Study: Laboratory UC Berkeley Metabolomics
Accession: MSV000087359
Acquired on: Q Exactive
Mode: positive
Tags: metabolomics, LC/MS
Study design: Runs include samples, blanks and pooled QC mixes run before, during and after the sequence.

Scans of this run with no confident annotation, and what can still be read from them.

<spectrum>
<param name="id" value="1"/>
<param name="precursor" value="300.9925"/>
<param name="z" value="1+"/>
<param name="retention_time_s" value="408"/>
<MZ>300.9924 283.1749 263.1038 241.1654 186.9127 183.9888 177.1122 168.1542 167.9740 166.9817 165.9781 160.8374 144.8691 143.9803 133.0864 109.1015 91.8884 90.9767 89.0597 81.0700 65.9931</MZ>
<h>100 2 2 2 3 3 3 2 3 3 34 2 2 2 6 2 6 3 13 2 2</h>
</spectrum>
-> Likely formula C14H8N2S3 ([M+H]+, ion C14H9N2S3+).
Fragment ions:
300.9924: precursor
165.9781: C7H4NS2+ loss of C7H5NS

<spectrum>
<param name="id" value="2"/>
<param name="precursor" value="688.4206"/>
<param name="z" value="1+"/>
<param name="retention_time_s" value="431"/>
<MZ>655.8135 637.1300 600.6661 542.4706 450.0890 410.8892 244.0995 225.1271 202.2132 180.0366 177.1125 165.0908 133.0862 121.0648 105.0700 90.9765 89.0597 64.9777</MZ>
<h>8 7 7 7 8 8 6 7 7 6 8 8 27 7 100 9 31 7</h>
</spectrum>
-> Ion formula probably C42H58NO7+. A better scan would help confirm this.
Fragment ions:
225.1271: C16H17O+
165.0908: C10H13O2+
121.0648: C8H9O+
105.0700: C8H9+

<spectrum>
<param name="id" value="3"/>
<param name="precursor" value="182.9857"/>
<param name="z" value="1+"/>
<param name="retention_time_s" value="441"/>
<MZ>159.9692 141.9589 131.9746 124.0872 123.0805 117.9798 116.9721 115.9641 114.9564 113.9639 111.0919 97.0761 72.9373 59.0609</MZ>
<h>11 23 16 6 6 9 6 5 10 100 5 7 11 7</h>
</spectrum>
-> Likely inorganic or metal-containing ion.

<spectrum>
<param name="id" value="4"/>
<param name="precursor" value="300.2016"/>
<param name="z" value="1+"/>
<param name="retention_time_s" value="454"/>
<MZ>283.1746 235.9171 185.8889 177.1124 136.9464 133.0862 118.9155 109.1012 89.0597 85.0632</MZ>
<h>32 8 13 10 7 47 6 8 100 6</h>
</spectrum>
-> Likely Hexaethylene glycol, OCCOCCOCCOCCOCCOCCO (C12H26O7, [M+NH4]+).
Fragment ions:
283.1746: C12H27O7+ loss of NH3
133.0862: C6H13O3+ loss of C6H17NO4
109.1012: C8H13+ loss of C4H17NO7
89.0597: C4H9O2+
Structure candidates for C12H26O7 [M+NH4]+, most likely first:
Hexaethylene glycol, OCCOCCOCCOCCOCCOCCO 0.79
other 0.21

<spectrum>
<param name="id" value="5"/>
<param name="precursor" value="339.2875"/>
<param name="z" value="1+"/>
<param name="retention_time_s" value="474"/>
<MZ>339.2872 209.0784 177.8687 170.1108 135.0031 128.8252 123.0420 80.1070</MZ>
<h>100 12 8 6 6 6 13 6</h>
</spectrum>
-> A weak lead: MG O-16:0, C19H40O3, [M+Na]+.

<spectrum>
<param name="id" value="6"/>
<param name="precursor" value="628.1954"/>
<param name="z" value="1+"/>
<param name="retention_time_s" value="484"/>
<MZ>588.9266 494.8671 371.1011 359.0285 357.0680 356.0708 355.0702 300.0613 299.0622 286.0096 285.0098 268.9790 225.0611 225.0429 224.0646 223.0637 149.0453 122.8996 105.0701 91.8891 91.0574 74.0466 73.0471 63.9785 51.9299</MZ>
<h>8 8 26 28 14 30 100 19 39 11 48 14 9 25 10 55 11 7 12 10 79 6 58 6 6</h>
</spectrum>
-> Likely siloxane background ion.

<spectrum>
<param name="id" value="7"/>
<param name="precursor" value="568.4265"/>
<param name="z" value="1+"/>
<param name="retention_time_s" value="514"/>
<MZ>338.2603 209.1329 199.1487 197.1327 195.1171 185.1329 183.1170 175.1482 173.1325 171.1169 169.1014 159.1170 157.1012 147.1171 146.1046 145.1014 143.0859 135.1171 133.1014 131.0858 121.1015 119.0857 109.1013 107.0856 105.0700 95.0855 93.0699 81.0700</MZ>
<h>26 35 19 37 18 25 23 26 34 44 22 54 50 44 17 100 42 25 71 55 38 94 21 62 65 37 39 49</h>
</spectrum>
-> Fragments with one fitting formula: 173.1325 C13H17+, 171.1169 C13H15+, 169.1014 C13H13+, 159.1170 C12H15+, 157.1012 C12H13+, 147.1171 C11H15+, 145.1014 C11H13+, 143.0859 C11H11+, 135.1171 C10H15+, 133.1014 C10H13+, 131.0858 C10H11+, 121.1015 C9H13+, 119.0857 C9H11+, 109.1013 C8H13+, 107.0856 C8H11+, 105.0700 C8H9+, 95.0855 C7H11+, 93.0699 C7H9+, 81.0700 C6H9+. Formula candidates: C38H54N3O+ (100% of fragment height).

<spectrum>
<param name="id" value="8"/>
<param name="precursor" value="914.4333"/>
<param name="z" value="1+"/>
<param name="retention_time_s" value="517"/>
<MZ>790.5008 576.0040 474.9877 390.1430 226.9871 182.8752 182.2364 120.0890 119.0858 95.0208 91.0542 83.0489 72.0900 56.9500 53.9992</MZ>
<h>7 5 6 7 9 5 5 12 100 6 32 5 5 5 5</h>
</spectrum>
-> Fragments with one fitting formula: 119.0858 C9H11+, 91.0542 C7H7+. Often a marker: 91.0542 (benzyl or tropylium); isomers are possible.
